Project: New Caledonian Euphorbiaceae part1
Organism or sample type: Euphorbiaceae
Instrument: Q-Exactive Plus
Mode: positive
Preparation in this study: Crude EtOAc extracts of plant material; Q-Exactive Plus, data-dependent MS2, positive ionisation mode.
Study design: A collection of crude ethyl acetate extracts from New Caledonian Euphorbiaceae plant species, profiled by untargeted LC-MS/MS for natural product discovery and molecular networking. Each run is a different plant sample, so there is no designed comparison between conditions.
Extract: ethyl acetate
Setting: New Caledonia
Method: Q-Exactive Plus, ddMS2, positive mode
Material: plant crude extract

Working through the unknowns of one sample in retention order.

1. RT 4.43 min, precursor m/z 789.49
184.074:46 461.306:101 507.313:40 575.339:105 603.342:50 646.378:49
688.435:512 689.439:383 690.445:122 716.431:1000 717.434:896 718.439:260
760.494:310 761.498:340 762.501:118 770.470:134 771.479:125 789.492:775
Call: Tentatively Comptonellin D, C=CC(C)CC1NC(=O)C(CC(C)CO)N(C)C(=O)C(C)N(C)C(=O)C(C(C)CC)NC(=O)C(C(O)C(C)C)NC(=O)C(C)N(C)C(=O)C(C)N(C)C1=O or a related isomer (C38H67N7O9, [M+Na]+). The selected precursor is its M+1 isotope peak.

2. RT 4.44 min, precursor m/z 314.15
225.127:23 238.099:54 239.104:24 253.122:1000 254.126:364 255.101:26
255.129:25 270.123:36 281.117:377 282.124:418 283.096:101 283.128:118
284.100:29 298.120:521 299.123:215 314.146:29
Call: Unknown.

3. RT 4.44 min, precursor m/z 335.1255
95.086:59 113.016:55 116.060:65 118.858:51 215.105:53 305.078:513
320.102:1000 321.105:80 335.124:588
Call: By mass alone: 95.086 C7H11+.

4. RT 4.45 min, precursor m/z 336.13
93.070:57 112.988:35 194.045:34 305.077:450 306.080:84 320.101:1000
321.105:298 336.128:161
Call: By mass alone: 93.070 C7H9+.

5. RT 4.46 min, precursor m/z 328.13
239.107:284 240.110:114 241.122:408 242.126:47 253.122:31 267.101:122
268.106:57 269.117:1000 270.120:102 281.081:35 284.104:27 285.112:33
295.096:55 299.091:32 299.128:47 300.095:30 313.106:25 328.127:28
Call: Unknown.

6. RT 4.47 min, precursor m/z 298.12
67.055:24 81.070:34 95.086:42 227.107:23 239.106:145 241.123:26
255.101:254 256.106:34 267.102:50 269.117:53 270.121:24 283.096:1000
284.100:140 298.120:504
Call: Not annotated.

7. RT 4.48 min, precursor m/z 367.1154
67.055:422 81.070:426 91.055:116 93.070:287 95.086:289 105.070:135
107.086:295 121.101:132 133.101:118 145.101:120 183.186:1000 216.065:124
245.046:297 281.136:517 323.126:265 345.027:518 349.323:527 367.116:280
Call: By mass alone: 145.101 C11H13+, 133.101 C10H13+, 121.101 C9H13+, 107.086 C8H11+, 105.070 C8H9+, 95.086 C7H11+, 93.070 C7H9+, 91.055 C7H7+, 81.070 C6H9+, 67.055 C5H7+.

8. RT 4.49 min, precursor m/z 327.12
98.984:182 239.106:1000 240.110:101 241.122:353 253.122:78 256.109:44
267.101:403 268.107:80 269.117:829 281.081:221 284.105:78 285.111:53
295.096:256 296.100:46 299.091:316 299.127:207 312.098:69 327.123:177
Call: No annotation.

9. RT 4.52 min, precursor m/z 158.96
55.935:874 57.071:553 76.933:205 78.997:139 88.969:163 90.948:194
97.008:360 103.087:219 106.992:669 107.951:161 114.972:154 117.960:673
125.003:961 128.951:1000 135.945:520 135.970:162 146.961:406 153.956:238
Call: Probably not a sample metabolite as such: calcium adduct ion, CaC4H2NO2Na+.

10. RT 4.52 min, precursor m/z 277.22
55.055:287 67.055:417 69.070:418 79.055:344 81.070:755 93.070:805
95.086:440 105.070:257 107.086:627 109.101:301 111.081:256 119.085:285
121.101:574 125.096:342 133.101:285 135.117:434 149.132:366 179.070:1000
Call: By mass alone: 69.070 C5H9+, 67.055 C5H7+, 55.055 C4H7+.

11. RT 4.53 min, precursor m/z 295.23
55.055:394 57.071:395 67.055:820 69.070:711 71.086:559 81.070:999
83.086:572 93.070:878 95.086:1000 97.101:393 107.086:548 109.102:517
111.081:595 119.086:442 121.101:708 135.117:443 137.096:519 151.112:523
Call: By mass alone: 95.086 C7H11+, 93.070 C7H9+, 83.086 C6H11+, 81.070 C6H9+, 71.086 C5H11+, 69.070 C5H9+, 67.055 C5H7+, 57.071 C4H9+, 55.055 C4H7+.

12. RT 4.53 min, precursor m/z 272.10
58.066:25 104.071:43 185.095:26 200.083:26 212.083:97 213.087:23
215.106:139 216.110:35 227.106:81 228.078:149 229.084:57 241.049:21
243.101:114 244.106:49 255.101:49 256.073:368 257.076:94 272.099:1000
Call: Probably not a sample metabolite as such: calcium adduct ion, CaC11H22NO2S+.

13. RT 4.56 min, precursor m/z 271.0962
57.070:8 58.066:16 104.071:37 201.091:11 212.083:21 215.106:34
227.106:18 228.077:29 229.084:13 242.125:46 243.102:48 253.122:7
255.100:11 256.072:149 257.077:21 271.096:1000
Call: By mass alone: 104.071 C4H10NO2+, 58.066 C3H8N+, 57.070 C4H9+.

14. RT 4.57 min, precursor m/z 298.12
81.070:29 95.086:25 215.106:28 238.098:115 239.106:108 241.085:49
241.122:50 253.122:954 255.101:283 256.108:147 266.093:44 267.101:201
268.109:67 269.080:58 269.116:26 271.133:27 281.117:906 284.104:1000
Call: Reads as metal adduct ion.

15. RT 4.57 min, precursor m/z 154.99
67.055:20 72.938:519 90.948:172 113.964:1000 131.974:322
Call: Reads as inorganic or metal-containing ion.

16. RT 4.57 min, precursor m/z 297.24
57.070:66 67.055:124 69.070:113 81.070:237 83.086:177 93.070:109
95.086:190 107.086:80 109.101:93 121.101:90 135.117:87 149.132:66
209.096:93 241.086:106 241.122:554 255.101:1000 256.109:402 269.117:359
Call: By mass alone: 95.086 C7H11+, 93.070 C7H9+, 83.086 C6H11+, 81.070 C6H9+, 69.070 C5H9+, 67.055 C5H7+, 57.070 C4H9+.

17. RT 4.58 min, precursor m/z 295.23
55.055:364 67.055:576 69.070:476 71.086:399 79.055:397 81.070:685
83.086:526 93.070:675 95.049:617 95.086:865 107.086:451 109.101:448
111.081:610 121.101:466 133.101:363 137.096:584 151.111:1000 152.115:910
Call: By mass alone: 95.086 C7H11+, 93.070 C7H9+, 83.086 C6H11+, 81.070 C6H9+, 79.055 C6H7+, 71.086 C5H11+, 69.070 C5H9+, 67.055 C5H7+, 55.055 C4H7+.

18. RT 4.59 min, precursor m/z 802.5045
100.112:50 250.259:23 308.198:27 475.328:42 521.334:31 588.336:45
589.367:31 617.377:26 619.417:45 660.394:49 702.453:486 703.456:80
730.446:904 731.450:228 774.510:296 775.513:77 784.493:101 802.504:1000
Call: By mass alone: 100.112 C6H14N+. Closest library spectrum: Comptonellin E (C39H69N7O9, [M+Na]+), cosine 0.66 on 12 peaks; too weak to name it.

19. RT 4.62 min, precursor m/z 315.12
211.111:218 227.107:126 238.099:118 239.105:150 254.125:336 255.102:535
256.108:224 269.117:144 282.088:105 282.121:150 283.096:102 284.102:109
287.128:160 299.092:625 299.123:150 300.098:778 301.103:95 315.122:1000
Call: Unassigned.

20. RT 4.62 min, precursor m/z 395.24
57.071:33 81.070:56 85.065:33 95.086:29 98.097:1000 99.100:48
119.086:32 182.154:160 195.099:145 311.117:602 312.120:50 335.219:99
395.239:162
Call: By mass alone: 98.097 C6H12N+, 81.070 C6H9+.

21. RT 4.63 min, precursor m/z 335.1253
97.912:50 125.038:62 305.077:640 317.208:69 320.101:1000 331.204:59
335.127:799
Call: No confident match or formula.

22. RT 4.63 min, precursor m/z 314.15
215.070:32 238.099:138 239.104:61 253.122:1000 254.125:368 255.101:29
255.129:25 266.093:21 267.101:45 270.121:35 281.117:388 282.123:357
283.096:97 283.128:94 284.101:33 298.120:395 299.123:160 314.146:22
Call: Unknown.

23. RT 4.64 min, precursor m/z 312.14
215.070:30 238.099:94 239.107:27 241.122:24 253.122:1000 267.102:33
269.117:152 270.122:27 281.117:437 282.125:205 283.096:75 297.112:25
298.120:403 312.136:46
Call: Reads as metal adduct ion.

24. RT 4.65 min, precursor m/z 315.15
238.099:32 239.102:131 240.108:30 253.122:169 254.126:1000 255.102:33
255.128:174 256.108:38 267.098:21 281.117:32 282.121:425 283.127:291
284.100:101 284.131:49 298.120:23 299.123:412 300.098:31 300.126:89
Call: Composition C19H21O4+; not identified further. The selected precursor is its M+2 isotope peak.

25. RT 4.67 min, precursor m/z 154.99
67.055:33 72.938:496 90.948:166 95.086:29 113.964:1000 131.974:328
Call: Reads as inorganic or metal-containing ion.
